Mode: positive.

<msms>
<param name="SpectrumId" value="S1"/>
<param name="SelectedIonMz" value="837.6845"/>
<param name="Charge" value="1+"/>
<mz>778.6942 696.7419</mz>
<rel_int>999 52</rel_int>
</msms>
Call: Ion formula C47H95N2NaO6P+; adduct and structure open. A better scan would help confirm this. tR 64.1 min.

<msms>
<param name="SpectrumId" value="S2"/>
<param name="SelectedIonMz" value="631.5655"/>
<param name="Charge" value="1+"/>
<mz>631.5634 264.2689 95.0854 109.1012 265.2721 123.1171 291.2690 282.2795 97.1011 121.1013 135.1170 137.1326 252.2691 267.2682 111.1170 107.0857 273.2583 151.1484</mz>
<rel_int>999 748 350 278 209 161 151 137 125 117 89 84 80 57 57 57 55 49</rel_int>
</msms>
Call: By mass alone: 151.1484 C11H19+, 137.1326 C10H17+, 135.1170 C10H15+, 123.1171 C9H15+, 121.1013 C9H13+, 111.1170 C8H15+, 109.1012 C8H13+, 107.0857 C8H11+, 97.1011 C7H13+, 95.0854 C7H11+. tR 64.1 min.

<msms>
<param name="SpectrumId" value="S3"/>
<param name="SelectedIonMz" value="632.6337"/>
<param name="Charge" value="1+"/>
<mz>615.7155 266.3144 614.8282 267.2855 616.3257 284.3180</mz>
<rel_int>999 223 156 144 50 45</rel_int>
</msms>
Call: Ion formula C42H82NO2+; adduct and structure open. A better scan would help confirm this. Some main peaks are unassigned, so the spectrum may be mixed. tR 64.1 min.

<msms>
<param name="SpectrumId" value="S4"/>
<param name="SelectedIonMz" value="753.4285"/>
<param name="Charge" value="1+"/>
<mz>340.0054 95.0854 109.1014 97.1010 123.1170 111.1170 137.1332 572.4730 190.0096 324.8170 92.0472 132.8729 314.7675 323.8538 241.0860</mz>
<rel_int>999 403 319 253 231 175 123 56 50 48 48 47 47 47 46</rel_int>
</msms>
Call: By mass alone: 137.1332 C10H17+, 123.1170 C9H15+, 111.1170 C8H15+, 109.1014 C8H13+, 97.1010 C7H13+, 95.0854 C7H11+. tR 64.2 min.

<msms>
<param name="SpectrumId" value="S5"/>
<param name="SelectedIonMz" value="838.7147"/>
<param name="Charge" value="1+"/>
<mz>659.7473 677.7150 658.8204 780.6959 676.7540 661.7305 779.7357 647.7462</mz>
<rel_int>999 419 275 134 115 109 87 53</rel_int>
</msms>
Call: Ion formula C50H96NO8+; adduct and structure open. A better scan would help confirm this. tR 64.5 min.

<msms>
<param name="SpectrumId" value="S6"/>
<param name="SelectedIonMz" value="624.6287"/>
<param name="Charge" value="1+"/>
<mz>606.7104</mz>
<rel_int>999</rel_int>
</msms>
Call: Ion formula C40H82NO3+; adduct and structure open. A better scan would help confirm this. Some main peaks are unassigned, so the spectrum may be mixed. tR 64.6 min.

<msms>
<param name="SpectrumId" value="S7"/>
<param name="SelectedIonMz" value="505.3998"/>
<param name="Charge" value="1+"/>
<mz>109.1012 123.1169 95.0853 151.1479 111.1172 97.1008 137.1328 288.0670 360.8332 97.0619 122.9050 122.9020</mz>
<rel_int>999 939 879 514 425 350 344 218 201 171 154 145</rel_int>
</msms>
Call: Tentative composition C30H53N2O4+. A better scan would help confirm this. Estimated probability 0.80. tR 64.7 min.
Peaks:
- 95.0853 C7H11+
- 97.1008 C7H13+
- 109.1012 C8H13+
- 111.1172 C8H15+
- 123.1169 C9H15+
- 137.1328 C10H17+
- 151.1479 C11H19+

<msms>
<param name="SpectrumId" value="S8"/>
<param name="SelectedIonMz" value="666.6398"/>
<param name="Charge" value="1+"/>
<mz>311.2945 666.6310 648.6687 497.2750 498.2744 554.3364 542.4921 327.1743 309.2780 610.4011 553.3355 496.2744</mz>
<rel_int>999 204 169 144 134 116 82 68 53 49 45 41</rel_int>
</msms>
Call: Tentative composition C42H84NO4+. Estimated probability 0.66. tR 64.7 min.
Peaks:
- 309.2780 C20H37O2+
- 311.2945 C20H39O2+
Structure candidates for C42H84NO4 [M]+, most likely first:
- dimethylbis[2-(octadecanoyloxy)ethyl]azanium, CCCCCCCCCCCCCCCCCC(=O)OCC[N+](C)(C)CCOC(=O)CCCCCCCCCCCCCCCCC 0.36
- something else 0.64

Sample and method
Organism: Homo sapiens
Acquired on: LTQ Orbitrap Velos
Run details: method: lipidomics, positive mode; time: 0 hours; material: Calu-3 2B4 cells; treatment: MERS-CoV delta16 mutant infection
Dataset: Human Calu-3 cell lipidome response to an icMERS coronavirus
